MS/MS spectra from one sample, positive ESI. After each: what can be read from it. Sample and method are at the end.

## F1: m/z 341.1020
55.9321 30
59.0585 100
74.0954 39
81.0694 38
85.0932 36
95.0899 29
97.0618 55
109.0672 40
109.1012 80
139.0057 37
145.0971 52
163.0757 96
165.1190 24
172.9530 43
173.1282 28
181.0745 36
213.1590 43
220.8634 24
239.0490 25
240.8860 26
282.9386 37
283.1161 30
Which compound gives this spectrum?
By mass alone: 109.1012 C8H13+, 81.0694 C6H9+, 74.0954 C4H12N+. Formula: undetermined. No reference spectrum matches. RT = 12.1 min

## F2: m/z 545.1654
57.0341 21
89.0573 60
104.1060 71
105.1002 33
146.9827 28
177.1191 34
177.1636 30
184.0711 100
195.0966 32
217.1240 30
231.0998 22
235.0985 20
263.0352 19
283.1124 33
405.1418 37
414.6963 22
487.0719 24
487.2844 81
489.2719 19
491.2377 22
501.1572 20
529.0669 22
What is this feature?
By mass alone: 104.1060 C5H14NO+, 57.0341 C3H5O+. Often a marker: 104.1060 (choline); isomers are possible. Formula: undetermined. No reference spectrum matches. RT = 11.5 min

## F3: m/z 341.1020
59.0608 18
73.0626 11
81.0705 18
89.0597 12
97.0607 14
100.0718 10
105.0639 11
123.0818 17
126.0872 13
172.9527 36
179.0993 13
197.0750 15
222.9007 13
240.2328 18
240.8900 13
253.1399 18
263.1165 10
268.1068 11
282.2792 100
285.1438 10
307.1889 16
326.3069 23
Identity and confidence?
By mass alone: 89.0597 C4H9O2+, 81.0705 C6H9+, 59.0608 C2H7N2+. Formula: undetermined. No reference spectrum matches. RT = 11.4 min

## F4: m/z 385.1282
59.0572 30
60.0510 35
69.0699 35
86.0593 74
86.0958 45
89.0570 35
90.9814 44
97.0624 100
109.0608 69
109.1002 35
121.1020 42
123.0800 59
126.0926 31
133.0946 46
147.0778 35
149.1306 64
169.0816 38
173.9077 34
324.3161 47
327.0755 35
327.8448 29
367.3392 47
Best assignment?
By mass alone: 109.1002 C8H13+, 86.0958 C5H12N+, 86.0593 C4H8NO+, 69.0699 C5H9+. Often a marker: 86.0958 (leucine or isoleucine immonium); isomers are possible. Formula: undetermined. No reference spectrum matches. RT = 11.3 min

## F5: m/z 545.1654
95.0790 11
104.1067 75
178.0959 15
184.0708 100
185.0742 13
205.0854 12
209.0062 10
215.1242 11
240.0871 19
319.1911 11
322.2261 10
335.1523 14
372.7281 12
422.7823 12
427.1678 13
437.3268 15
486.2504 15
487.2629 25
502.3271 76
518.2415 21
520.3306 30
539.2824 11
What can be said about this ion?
By mass alone: 104.1067 C5H14NO+. Often a marker: 104.1067 (choline); isomers are possible. Formula: undetermined. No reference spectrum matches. RT = 11.7 min

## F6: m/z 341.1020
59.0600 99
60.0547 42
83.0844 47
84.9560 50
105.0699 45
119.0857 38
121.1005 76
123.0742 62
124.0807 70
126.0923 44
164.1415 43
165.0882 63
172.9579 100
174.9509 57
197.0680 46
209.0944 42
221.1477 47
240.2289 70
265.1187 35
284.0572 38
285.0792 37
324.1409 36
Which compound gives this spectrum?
By mass alone: 121.1005 C9H13+, 119.0857 C9H11+, 105.0699 C8H9+, 83.0844 C6H11+, 59.0600 C2H7N2+. Formula: undetermined. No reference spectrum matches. RT = 11.8 min

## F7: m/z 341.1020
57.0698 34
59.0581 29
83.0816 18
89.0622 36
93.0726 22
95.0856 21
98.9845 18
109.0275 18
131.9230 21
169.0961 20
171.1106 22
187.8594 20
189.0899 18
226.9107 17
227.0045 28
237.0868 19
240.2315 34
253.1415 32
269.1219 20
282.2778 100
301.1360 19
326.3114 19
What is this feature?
By mass alone: 95.0856 C7H11+, 57.0698 C4H9+. Formula: undetermined. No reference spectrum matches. RT = 11.5 min

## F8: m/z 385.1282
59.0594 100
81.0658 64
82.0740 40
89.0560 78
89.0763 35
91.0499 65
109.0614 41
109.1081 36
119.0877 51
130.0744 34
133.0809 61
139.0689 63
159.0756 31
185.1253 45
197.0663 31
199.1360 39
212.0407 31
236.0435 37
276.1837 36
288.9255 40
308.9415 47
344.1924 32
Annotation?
By mass alone: 159.0756 C6H11N2O3+, 59.0594 C2H7N2+. Formula: undetermined. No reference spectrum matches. RT = 12.2 min

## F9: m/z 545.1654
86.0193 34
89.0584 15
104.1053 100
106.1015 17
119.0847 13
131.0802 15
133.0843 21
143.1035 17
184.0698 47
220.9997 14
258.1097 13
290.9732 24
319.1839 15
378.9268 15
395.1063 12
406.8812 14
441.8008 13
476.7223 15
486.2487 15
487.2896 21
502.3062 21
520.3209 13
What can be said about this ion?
By mass alone: 131.0802 C5H11N2O2+, 119.0847 C9H11+. Formula: undetermined. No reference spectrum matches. RT = 11.9 min

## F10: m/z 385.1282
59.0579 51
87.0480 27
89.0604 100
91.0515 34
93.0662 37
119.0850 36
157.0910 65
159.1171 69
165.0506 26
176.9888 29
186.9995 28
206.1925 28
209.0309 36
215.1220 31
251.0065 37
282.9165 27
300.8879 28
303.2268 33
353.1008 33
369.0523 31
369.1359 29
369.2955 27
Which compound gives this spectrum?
Losses from the precursor: CH4O to 353.1008. By mass alone: 159.1171 C12H15+, 119.0850 C9H11+, 89.0604 C4H9O2+. Often a marker: 89.0604 (polyethylene glycol unit); isomers are possible. Formula: undetermined. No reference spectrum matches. RT = 12.1 min

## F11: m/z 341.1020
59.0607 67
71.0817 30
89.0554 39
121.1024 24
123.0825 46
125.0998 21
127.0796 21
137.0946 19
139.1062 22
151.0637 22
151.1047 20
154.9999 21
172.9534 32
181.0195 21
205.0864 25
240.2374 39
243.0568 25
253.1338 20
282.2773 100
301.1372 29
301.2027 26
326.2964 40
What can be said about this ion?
By mass alone: 59.0607 C2H7N2+. Formula: undetermined. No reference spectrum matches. RT = 11.4 min

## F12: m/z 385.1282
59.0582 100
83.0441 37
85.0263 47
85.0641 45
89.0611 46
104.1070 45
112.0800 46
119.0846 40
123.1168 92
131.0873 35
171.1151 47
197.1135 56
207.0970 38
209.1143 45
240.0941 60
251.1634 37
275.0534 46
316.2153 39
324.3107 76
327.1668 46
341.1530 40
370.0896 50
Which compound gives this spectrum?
By mass alone: 123.1168 C9H15+, 119.0846 C9H11+, 104.1070 C5H14NO+. Often a marker: 104.1070 (choline); isomers are possible. Formula: undetermined. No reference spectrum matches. RT = 11.7 min

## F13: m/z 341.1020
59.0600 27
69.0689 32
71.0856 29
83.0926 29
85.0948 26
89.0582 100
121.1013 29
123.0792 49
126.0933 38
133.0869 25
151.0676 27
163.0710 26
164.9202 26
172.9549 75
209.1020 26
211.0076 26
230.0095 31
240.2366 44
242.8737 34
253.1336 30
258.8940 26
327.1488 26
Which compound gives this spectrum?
By mass alone: 121.1013 C9H13+, 71.0856 C5H11+, 69.0689 C5H9+, 59.0600 C2H7N2+. Formula: undetermined. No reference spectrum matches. RT = 11.9 min

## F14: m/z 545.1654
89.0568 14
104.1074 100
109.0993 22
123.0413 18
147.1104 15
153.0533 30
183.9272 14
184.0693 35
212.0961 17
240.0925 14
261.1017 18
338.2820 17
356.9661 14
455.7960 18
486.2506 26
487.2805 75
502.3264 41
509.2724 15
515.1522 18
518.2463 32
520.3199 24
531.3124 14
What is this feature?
Losses from the precursor: CH2O to 515.1522. By mass alone: 104.1074 C5H14NO+. Often a marker: 104.1074 (choline); isomers are possible. Formula: undetermined. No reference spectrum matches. RT = 11.6 min

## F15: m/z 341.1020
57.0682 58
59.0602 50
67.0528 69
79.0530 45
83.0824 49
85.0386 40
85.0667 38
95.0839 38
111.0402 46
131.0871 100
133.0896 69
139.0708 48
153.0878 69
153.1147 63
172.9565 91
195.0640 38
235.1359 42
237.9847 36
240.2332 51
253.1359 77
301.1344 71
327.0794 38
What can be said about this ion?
By mass alone: 85.0386 C3H5N2O+, 59.0602 C2H7N2+. Formula: undetermined. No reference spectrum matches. RT = 11.7 min

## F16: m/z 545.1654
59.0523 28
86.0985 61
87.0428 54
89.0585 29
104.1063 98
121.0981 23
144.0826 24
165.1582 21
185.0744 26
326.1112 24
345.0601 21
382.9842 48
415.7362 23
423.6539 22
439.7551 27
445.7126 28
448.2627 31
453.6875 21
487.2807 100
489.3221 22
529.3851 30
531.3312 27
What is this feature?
By mass alone: 104.1063 C5H14NO+, 89.0585 C4H9O2+. Often a marker: 104.1063 (choline), 89.0585 (polyethylene glycol unit); isomers are possible. Formula: undetermined. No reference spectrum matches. RT = 11.3 min

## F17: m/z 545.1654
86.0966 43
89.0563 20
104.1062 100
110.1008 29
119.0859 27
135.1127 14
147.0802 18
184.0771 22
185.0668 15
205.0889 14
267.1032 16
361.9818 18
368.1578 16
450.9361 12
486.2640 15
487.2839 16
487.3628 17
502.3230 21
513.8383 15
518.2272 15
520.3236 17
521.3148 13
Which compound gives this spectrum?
By mass alone: 119.0859 C9H11+, 104.1062 C5H14NO+, 86.0966 C5H12N+. Often a marker: 104.1062 (choline), 86.0966 (leucine or isoleucine immonium); isomers are possible. Formula: undetermined. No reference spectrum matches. RT = 11.8 min

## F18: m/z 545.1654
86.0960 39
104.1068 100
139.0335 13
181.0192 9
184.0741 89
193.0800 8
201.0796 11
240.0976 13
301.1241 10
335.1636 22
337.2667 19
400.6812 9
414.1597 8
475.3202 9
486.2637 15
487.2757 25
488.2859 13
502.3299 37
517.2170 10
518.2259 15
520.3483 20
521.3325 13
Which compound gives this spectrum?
By mass alone: 104.1068 C5H14NO+, 86.0960 C5H12N+. Often a marker: 104.1068 (choline); isomers are possible. Formula: undetermined. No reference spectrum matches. RT = 11.7 min

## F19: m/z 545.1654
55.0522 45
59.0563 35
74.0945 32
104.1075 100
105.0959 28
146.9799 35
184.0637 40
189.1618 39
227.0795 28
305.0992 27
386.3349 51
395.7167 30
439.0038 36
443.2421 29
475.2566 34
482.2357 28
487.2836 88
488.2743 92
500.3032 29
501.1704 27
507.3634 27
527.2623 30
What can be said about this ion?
By mass alone: 104.1075 C5H14NO+. Often a marker: 104.1075 (choline); isomers are possible. Formula: undetermined. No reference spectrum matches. RT = 11.4 min

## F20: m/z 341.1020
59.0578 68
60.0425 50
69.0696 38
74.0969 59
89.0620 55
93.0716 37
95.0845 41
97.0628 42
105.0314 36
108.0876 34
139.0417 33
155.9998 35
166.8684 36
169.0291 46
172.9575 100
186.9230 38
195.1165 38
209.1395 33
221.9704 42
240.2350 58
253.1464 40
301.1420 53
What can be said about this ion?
By mass alone: 95.0845 C7H11+, 74.0969 C4H12N+, 69.0696 C5H9+. Formula: undetermined. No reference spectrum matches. RT = 12.2 min

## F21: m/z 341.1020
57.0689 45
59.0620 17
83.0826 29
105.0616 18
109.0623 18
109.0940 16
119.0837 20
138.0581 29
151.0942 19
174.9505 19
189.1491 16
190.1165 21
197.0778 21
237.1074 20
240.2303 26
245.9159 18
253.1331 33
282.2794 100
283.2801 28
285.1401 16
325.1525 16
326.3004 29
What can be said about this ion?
By mass alone: 57.0689 C4H9+. Formula: undetermined. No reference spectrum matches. RT = 11.2 min

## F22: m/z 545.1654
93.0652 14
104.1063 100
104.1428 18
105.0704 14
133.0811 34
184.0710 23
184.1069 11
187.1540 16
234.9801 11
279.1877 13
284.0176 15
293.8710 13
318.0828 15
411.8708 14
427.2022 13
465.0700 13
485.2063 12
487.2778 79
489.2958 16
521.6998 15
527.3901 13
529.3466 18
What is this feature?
By mass alone: 105.0704 C8H9+, 104.1063 C5H14NO+. Often a marker: 104.1063 (choline); isomers are possible. Formula: undetermined. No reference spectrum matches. RT = 11.2 min

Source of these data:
Sample origin: Homo sapiens
MS platform: 6520 Quadrupole Time-of-Flight LC/MS
Study design: In vitro metabolism of curcumin by human liver microsomes, analysed by LC-MS to detect curcumin metabolites.
Preparation in this study: Curcumin incubated with human liver microsomes in vitro; analysed by LC-QTOF MS on an Agilent 6520.
Material: human liver microsomes
Treatment: curcumin
Setting: in vitro incubation
Title: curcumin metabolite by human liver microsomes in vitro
